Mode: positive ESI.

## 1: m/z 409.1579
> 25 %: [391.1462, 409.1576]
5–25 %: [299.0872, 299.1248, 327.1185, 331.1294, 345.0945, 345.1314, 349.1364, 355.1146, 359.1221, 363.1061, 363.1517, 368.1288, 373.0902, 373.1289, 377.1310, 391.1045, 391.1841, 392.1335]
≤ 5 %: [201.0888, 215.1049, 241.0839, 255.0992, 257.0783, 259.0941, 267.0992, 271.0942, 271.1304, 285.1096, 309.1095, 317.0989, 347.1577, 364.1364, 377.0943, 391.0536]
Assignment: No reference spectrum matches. Formula: undetermined. Neutral losses: H2O to 391.1462, CH4O to 377.1310, CH2O2 to 363.1517, C2H4O2 to 349.1364. tR 2.6 min.

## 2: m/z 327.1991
> 25 %: [133.0847 [C6H13O3+], 177.1106 [C8H17O4+], 327.1979 [C14H31O8+ (precursor)]]
5–25 %: [239.1470 [C10H23O6+ (C4H8O2 lost)], 283.1728 [C12H27O7+ (C2H4O lost)], 309.1431]
≤ 5 %: [221.1364, 263.0882, 310.1246]
Assignment: [M+H]+ of C14H30O8, probably heptaethylene glycol, OCCOCCOCCOCCOCCOCCOCCO. Class: Organooxygen compounds. (p = 0.87). tR 2.6 min.
Ranked candidates for C14H30O8 [M+H]+: heptaethylene glycol, OCCOCCOCCOCCOCCOCCOCCO 0.87 | not listed 0.13

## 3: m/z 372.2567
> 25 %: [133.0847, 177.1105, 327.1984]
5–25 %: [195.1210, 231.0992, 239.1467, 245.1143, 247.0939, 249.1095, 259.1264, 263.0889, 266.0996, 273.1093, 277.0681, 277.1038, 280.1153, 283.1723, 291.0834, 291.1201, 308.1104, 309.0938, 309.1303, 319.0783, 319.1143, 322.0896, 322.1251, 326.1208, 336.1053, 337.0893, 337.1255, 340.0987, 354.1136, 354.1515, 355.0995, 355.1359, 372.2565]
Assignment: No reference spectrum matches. Formula: undetermined. Neutral losses: C2H7N to 327.1984. Fragments with one fitting formula: 133.0847 C6H13O3+. tR 2.6 min.

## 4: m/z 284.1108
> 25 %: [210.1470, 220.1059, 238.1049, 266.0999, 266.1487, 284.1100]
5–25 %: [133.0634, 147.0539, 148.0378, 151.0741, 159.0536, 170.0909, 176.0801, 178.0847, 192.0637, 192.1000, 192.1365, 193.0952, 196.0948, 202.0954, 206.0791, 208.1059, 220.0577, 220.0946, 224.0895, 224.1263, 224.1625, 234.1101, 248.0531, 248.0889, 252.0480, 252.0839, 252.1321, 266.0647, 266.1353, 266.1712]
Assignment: Likely formula C13H17NO6 ([M+H]+, ion C13H18NO6+). tR 2.6 min.

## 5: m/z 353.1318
> 25 %: [321.1071, 321.1414, 335.1205 [C16H19N2O6+ (H2O lost)], 335.1585, 353.1312 [C16H21N2O7+ (precursor)]]
5–25 %: [148.0359, 164.0692 [C9H10NO2+], 182.0795 [C9H12NO3+], 201.0890 [C13H13O2+], 203.0687 [C12H11O3+], 207.1108 [C11H15N2O2+], 215.1042 [C14H15O2+], 229.0836 [C14H13O3+], 243.0988 [C15H15O3+], 245.1264 [C14H17N2O2+], 247.0935 [C14H15O4+], 248.0890 [C13H14NO4+], 261.1091 [C15H17O4+ (CH4N2O3 lost)], 261.1222, 271.0921, 275.0883 [C15H15O5+ (CH6N2O2 lost)], 275.1030, 275.1378, 279.1323 [C14H19N2O4+ (C2H2O3 lost)], 289.1030, 289.1162 [C15H17N2O4+ (CH2O2 + H2O lost)], 290.0999 [C15H16NO5+ (CH5NO2 lost)], 293.1133, 293.1476, 303.0964, 303.1315, 307.1266 [C15H19N2O5+ (CH2O2 lost)], 317.0988, 317.1359, 336.1044 [C16H18NO7+ (NH3 lost)], 336.1390]
Assignment: Ion formula probably C16H21N2O7+. (p = 0.75). tR 2.7 min.

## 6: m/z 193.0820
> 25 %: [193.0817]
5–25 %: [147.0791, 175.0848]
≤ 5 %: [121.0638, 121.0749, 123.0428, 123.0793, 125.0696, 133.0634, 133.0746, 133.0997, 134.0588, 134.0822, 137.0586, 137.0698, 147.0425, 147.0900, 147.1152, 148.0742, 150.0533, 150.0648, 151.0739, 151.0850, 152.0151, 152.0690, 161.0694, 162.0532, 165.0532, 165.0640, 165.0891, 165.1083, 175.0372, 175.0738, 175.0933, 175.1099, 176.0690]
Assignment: Ion formula probably C9H14NaO3+. The call may need more than this one scan. tR 2.7 min.

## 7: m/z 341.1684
> 25 %: [341.1671 [C16H25N2O6+ (precursor)]]
5–25 %: [282.1547 [C14H22N2O4+•]]
≤ 5 %: [147.0791 [C10H11O+], 148.0365, 173.0945 [C12H13O+], 175.0733 [C11H11O2+], 177.0898 [C11H13O2+], 187.1102 [C13H15O+], 189.0892 [C12H13O2+], 191.1046 [C12H15O2+], 205.0841 [C12H13O3+], 207.0996 [C12H15O3+], 217.0837 [C13H13O3+], 220.0947 [C12H14NO3+], 231.0991 [C14H15O3+], 234.1093, 235.0943 [C13H15O4+], 245.0775, 249.1094 [C14H17O4+ (C2H8N2O2 lost)], 259.0937 [C15H15O4+ (CH10N2O2 lost)], 263.0868, 277.1022, 278.0989 [C14H16NO5+ (C2H9NO lost)], 281.1122, 281.1462 [C14H21N2O4+ (C2H4O2 lost)], 295.1144 [C15H19O6+ (CH6N2 lost)], 295.1310, 305.0998, 309.1075, 309.1422 [C15H21N2O5+ (CH4O lost)], 323.1085, 323.1229, 323.1588, 324.1047, 324.1401, 326.1446 [C15H22N2O6+•]]
Assignment: Ion formula probably C16H25N2O6+. (p = 0.52). tR 2.7 min.

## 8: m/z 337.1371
> 25 %: [305.1106 [C15H17N2O5+ (CH4O lost)], 319.1281, 337.1371 [C16H21N2O6+ (precursor)]]
5–25 %: [259.1063 [C14H15N2O3+ (C2H6O3 lost)], 260.0895 [C14H14NO4+ (C2H7NO2 lost)], 273.1068, 277.1167 [C14H17N2O4+ (C2H4O2 lost)], 287.1011, 287.1365, 291.1340, 305.1465, 319.1631, 320.1094 [C16H18NO6+ (NH3 lost)]]
≤ 5 %: [173.0944 [C12H13O+], 175.0738 [C11H11O2+], 185.0944 [C13H13O+], 189.0897 [C12H13O2+], 201.0892 [C13H13O2+], 203.1046 [C13H15O2+], 213.0887 [C14H13O2+], 215.1055 [C14H15O2+], 217.0839 [C13H13O3+], 227.1049 [C15H15O2+], 231.0995 [C14H15O3+], 232.0947 [C13H14NO3+], 245.1147 [C15H17O3+ (CH4N2O3 lost)], 255.0989, 263.1007 [C13H15N2O4+ (C3H6O2 lost)], 273.1237, 274.1047 [C15H16NO4+ (CH5NO2 lost)], 275.1370 [C15H19N2O3+ (CH2O3 lost)], 277.1526, 292.1154 [C15H18NO5+ (CH3NO lost)], 293.1474 [C15H21N2O4+ (CO2 lost)], 296.1104 [C14H18NO6+ (C2H3N lost)], 319.0904]
Assignment: Ion formula probably C16H21N2O6+. (p = 0.81). tR 2.7 min.

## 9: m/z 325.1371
> 25 %: [247.1419 [C14H19N2O2+ (CH2O4 lost)], 275.1365, 293.1105 [C14H17N2O5+ (CH4O lost)], 307.1284, 325.1373 [C15H21N2O6+ (precursor)]]
5–25 %: [124.0746 [C7H10NO+], 136.0744 [C8H10NO+], 159.0793 [C11H11O+], 173.0943 [C12H13O+], 187.0733 [C12H11O2+], 191.1048 [C12H15O2+], 196.0951 [C10H14NO3+], 201.0894 [C13H13O2+], 215.1048 [C14H15O2+], 219.0993 [C13H15O3+], 229.0842 [C14H13O3+ (CH8N2O3 lost)], 233.1149 [C14H17O3+ (CH4N2O3 lost)], 243.0991, 247.0935 [C14H15O4+ (CH6N2O2 lost)], 247.1055 [C13H15N2O3+ (C2H6O3 lost)], 248.0895 [C13H14NO4+ (C2H7NO2 lost)], 250.1052 [C13H16NO4+ (C2H5NO2 lost)], 261.1073, 262.1046 [C14H16NO4+ (CH5NO2 lost)], 264.1209 [C14H18NO4+ (CH3NO2 lost)], 265.1164 [C13H17N2O4+ (C2H4O2 lost)], 275.1001 [C14H15N2O4+ (CH6O2 lost)], 276.0837 [C14H14NO5+ (CH7NO lost)], 279.1331, 280.1150 [C14H18NO5+ (CH3NO lost)], 289.1035, 289.1163 [C15H17N2O4+ (2 H2O lost)], 290.0996 [C15H16NO5+ (H2O + NH3 lost)], 293.1448, 307.1629, 308.1101 [C15H18NO6+ (NH3 lost)]]
Assignment: The ion is C15H21N2O6+. This scan alone may not settle the call. (p = 0.97). tR 2.7 min.

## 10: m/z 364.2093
> 25 %: [364.2083 [C20H30NO5+ (precursor)]]
5–25 %: [332.1826 [C19H26NO4+ (CH4O lost)]]
≤ 5 %: [124.1109 [C8H14N+], 148.0309, 148.0380 [C8H6NO2+], 221.0535, 277.1157, 293.1468, 300.1175, 314.1720 [C19H24NO3+ (CH6O2 lost)], 318.1317, 318.2039, 323.1242, 323.1572, 332.1271, 346.0870, 346.1263, 346.1406, 346.1649, 346.1964, 347.1208, 347.1576]
Assignment: Likely formula C20H29NO5 ([M+H]+, ion C20H30NO5+). (p = 0.81). tR 2.7 min.

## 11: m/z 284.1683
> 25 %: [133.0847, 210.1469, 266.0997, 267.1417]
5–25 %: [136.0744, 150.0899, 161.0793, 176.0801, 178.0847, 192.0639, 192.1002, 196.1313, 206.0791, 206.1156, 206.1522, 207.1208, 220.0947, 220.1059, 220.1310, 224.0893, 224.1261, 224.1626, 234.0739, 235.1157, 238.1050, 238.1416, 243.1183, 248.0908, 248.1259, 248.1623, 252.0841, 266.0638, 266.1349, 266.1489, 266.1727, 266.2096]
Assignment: Likely formula C11H22O7 ([M+NH4]+, ion C11H26NO7+). tR 2.7 min.

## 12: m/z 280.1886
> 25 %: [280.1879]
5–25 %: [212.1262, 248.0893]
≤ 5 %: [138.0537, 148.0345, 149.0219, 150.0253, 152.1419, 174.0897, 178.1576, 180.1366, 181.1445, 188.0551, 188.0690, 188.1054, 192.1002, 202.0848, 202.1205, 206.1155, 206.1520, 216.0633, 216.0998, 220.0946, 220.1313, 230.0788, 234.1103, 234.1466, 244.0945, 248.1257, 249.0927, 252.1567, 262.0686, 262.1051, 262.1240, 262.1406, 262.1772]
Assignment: Ion formula probably C16H26NO3+. tR 2.7 min.

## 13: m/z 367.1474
> 25 %: [335.1216 [C16H19N2O6+ (CH4O lost)], 349.1362 [C17H21N2O6+ (H2O lost)], 367.1475 [C17H23N2O7+ (precursor)]]
5–25 %: [164.0692 [C9H10NO2+], 173.0944 [C12H13O+], 187.1102 [C13H15O+], 189.0898 [C12H13O2+], 199.1097 [C14H15O+], 201.0894 [C13H13O2+], 215.1044 [C14H15O2+], 217.0838 [C13H13O3+], 229.0840 [C14H13O3+], 243.0994 [C15H15O3+], 257.0779 [C15H13O4+], 257.1145 [C16H17O3+], 261.1076, 271.0916, 275.1236, 285.1087, 289.1190, 303.0814, 303.1204, 307.1289, 313.1035, 317.1119, 321.0908, 321.1429, 322.1254 [C16H20NO6+ (CH3NO lost)], 326.1203 [C15H20NO7+ (C2H3N lost)], 331.1150, 332.1101 [C17H18NO6+ (H2O + NH3 lost)], 335.1559, 349.0878, 349.0995, 349.1740, 350.1191]
Assignment: Likely formula C17H22N2O7 ([M+H]+, ion C17H23N2O7+). This scan alone may not settle the call. (p = 0.79). tR 2.8 min.

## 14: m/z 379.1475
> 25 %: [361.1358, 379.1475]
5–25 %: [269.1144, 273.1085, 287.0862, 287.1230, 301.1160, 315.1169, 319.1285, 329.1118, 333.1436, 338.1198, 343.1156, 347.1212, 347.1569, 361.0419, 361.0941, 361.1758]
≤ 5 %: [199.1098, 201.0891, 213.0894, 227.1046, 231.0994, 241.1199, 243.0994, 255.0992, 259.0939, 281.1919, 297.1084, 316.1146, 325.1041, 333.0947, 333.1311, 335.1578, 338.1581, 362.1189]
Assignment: Ion formula probably C18H23N2O7+. This scan alone may not settle the call. tR 2.8 min.

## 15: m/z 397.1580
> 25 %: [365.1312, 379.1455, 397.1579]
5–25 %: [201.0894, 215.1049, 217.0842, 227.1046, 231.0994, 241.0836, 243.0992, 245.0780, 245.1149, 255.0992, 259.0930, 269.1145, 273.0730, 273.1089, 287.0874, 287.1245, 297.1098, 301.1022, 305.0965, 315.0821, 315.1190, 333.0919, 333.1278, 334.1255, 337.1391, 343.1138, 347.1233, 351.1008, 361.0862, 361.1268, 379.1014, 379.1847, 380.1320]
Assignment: Likely calcium adduct ion: CaC12H32NO9Na+. (p = 0.69). tR 2.8 min.

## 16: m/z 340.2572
> 25 %: [209.1629 [C12H21N2O+], 322.2460 [C18H32N3O2+ (H2O lost)], 340.2563 [C18H34N3O3+ (precursor)]]
5–25 %: [226.1894 [C12H24N3O+], 227.1733 [C12H23N2O2+]]
Assignment: [M+H]+ of C18H33N3O3, probably O=C1CCCCCNC(=O)CCCCCNC(=O)CCCCCN1. Class: Lactams. (p = 0.74). tR 2.8 min.
Ranked candidates for C18H33N3O3 [M+H]+: O=C1CCCCCNC(=O)CCCCCNC(=O)CCCCCN1 0.74 | not listed 0.26

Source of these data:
Listed for the study as a whole: Synechococcus, environmental samples
Instrument: Orbitrap Fusion
Preparation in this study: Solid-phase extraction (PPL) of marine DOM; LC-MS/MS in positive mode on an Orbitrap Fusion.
Material: algal extract diluted in marine DOM
Method: positive mode MS2, Orbitrap Fusion
Project: DOM Interlab-LCMS 2021 - lab20
Repository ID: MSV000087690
